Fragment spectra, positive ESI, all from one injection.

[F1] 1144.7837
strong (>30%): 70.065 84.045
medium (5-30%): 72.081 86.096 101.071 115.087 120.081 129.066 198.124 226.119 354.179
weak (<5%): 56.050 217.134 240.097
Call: Best ion formula, uncertain: C57H102N13O11+. RT = 4.2 min.
Peak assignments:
  240.097 C10H14N3O4+
  226.119 C10H16N3O3+
  217.134 C13H17N2O+
  198.124 C9H16N3O2+
  129.066 C5H9N2O2+
  120.081 C8H10N+
  115.087 C5H11N2O+
  101.071 C4H9N2O+
  86.096 C5H12N+
  84.045 C4H6NO+
  72.081 C4H10N+
  70.065 C4H8N+
  56.050 C3H6N+

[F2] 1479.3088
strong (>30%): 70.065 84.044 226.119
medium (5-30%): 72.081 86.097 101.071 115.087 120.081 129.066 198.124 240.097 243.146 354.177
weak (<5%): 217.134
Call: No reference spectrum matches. No confident formula. By mass alone: 129.066 C5H9N2O2+, 120.081 C8H10N+, 115.087 C5H11N2O+, 101.071 C4H9N2O+, 86.097 C5H12N+, 84.044 C4H6NO+, 72.081 C4H10N+, 70.065 C4H8N+. RT = 4.3 min

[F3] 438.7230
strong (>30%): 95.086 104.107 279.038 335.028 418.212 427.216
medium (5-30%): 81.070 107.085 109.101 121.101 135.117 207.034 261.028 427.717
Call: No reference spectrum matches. No confident formula. By mass alone: 135.117 C10H15+, 121.101 C9H13+, 109.101 C8H13+, 107.085 C8H11+, 104.107 C5H14NO+, 95.086 C7H11+, 81.070 C6H9+. RT = 4.5 min

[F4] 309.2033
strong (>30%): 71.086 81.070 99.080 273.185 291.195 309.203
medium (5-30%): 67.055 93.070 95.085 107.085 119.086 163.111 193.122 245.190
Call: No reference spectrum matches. No confident formula. By mass alone: 107.085 C8H11+, 95.085 C7H11+, 93.070 C7H9+, 81.070 C6H9+, 71.086 C5H11+, 67.055 C5H7+. RT = 4.5 min

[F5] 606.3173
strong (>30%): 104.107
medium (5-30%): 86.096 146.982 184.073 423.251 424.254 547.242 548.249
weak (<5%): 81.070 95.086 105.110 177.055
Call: A weak lead: PC 22:5, C30H50NO8P, [M+Na]+. RT = 4.5 min.
Peak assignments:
  547.242 C27H41NaO8P+ (C3H9N lost)
  146.982 C2H5NaO4P+
  104.107 C5H14NO+
  86.096 C5H12N+

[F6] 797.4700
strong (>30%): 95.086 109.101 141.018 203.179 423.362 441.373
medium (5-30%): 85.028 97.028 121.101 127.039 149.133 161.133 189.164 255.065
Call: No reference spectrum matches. No confident formula. By mass alone: 161.133 C12H17+, 149.133 C11H17+, 121.101 C9H13+, 109.101 C8H13+, 95.086 C7H11+, 85.028 C4H5O2+. RT = 4.5 min

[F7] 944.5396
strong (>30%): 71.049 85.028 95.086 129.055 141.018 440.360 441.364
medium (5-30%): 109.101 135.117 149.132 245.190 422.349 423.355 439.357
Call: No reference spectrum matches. No confident formula. By mass alone: 149.132 C11H17+, 135.117 C10H15+, 109.101 C8H13+, 95.086 C7H11+, 85.028 C4H5O2+, 71.049 C4H7O+. RT = 4.5 min

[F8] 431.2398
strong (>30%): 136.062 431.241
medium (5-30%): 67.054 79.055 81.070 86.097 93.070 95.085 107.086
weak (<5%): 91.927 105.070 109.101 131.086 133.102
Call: Best ion formula, uncertain: C23H36NaO6+. This scan alone may not settle the call. RT = 4.5 min

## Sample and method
Sample origin: Mus musculus
Acquired on: Q Exactive
Preparation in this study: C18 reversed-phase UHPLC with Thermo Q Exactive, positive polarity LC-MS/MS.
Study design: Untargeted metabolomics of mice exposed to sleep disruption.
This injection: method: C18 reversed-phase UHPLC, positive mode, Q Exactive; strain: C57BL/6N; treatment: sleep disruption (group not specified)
Project: ONR MouseStudy
Repository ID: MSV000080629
